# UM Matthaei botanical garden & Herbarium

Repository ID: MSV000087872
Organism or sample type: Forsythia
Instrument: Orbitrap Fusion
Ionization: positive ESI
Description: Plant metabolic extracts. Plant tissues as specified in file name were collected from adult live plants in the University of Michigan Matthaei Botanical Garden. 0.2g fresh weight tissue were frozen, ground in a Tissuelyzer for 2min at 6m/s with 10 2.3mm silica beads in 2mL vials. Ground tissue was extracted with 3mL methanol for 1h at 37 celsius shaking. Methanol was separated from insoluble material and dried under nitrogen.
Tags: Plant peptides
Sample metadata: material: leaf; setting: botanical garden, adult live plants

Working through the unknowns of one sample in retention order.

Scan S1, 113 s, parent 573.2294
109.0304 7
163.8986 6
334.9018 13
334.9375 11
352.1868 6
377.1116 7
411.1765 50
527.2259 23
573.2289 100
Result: Best ion formula, uncertain: C25H37N2O13+. Another ion of the same compound would help confirm this. (p = 0.59).
Annotated peaks: 573.2289 = precursor; 527.2259 = C24H35N2O11+; 411.1765 = C19H27N2O8+; 377.1116 = C18H19NO8+•

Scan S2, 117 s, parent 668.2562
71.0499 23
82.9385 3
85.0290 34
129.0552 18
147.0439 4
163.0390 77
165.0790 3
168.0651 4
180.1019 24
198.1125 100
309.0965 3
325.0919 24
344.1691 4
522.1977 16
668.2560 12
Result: Likely formula C31H41NO15 ([M+H]+, ion C31H42NO15+). (p = 0.87).
Annotated peaks: 668.2560 = precursor; 522.1977 = C25H32NO11+; 325.0919 = C15H17O8+; 198.1125 = C10H16NO3+; 180.1019 = C10H14NO2+; 163.0390 = C9H7O3+; 147.0439 = C9H7O2+; 129.0552 = C6H9O3+; 85.0290 = C4H5O2+; 71.0499 = C4H7O+

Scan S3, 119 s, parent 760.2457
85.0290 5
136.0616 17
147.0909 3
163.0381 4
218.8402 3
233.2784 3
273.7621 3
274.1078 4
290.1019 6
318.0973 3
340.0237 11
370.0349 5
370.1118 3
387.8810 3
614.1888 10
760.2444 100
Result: Neutral losses: C6H10O4 to 614.1888. Fragments with one fitting formula: 85.0290 C4H5O2+.

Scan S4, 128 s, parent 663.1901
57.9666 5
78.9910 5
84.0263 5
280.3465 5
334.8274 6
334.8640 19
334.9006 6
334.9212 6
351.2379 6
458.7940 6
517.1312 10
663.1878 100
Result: Best ion formula, uncertain: C29H36NaO16+. A better scan would help confirm this.

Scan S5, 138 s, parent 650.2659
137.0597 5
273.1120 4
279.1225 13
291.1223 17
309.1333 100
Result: Likely formula C28H40O16 ([M+NH4]+, ion C28H44NO16+). (p = 0.73).
Annotated peaks: 309.1333 = C16H21O6+; 279.1225 = C15H19O5+; 273.1120 = C16H17O4+; 137.0597 = C8H9O2+

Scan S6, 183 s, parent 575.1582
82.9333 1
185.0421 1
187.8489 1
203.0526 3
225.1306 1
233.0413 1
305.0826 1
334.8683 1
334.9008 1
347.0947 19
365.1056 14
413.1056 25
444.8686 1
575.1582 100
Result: Likely formula C22H32O16 ([M+Na]+, ion C22H32NaO16+). (p = 0.72).
Annotated peaks: 575.1582 = precursor; 413.1056 = C16H22NaO11+; 365.1056 = C12H22NaO11+; 347.0947 = C12H20NaO10+; 305.0826 = C19H13O4+; 203.0526 = C6H12NaO6+

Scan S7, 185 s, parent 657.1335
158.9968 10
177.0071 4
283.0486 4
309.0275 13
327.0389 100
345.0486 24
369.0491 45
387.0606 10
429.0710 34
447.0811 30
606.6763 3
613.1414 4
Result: Formula candidates: C31H26N2NaO13+ 0.35.

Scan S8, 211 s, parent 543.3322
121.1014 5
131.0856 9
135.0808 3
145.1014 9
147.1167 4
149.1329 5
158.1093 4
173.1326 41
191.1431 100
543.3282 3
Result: Formula candidates: C32H47O7+ 0.79. The first would be C32H46O7 as [M+H]+. If C32H47O7+: main product ions: 191.1431 C13H19O+, 173.1326 C13H17+, 149.1329 C11H17+, 147.1167 C11H15+, 145.1014 C11H13+, 131.0856 C10H11+, 121.1014 C9H13+.

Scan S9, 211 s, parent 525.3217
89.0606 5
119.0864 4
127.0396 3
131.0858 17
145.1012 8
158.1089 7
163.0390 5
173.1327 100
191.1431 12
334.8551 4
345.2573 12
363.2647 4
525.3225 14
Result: Fragments with one fitting formula: 173.1327 C13H17+, 145.1012 C11H13+, 131.0858 C10H11+, 89.0606 C4H9O2+.

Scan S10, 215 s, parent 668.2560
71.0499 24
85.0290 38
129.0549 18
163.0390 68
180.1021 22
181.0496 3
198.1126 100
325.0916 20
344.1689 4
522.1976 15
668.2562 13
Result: Likely formula C31H41NO15 ([M+H]+, ion C31H42NO15+). (p = 0.87).
Annotated peaks: 668.2562 = precursor; 522.1976 = C25H32NO11+; 325.0916 = C15H17O8+; 198.1126 = C10H16NO3+; 180.1021 = C10H14NO2+; 163.0390 = C9H7O3+; 129.0549 = C6H9O3+; 85.0290 = C4H5O2+; 71.0499 = C4H7O+

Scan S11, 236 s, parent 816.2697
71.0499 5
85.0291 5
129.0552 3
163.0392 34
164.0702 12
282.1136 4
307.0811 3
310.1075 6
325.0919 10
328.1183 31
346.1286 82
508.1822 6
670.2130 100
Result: Neutral losses: C6H10O4 to 670.2130. Fragments with one fitting formula: 85.0291 C4H5O2+.

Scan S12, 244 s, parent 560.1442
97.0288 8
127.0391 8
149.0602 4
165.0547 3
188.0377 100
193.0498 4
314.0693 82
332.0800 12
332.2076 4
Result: Fragments with one fitting formula: 127.0391 C6H7O3+, 97.0288 C5H5O2+.

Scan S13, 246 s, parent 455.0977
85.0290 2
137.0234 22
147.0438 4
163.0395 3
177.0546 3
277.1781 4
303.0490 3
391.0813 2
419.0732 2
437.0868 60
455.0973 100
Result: Best ion formula, uncertain: C23H19O10+. (p = 0.60).
Annotated peaks: 455.0973 = precursor; 437.0868 = C23H17O9+; 177.0546 = C10H9O3+; 163.0395 = C9H7O3+; 147.0438 = C9H7O2+; 137.0234 = C7H5O3+

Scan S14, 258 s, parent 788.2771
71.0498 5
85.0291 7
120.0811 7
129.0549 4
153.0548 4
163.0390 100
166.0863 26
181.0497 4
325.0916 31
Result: Fragments with one fitting formula: 120.0811 C8H10N+, 85.0291 C4H5O2+, 71.0498 C4H7O+.

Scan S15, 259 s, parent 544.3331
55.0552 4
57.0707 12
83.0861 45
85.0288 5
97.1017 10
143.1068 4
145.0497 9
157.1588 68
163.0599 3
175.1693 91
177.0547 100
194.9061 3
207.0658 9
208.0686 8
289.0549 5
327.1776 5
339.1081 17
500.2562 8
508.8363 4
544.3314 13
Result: Fragments with one fitting formula: 97.1017 C7H13+, 85.0288 C4H5O2+, 83.0861 C6H11+.
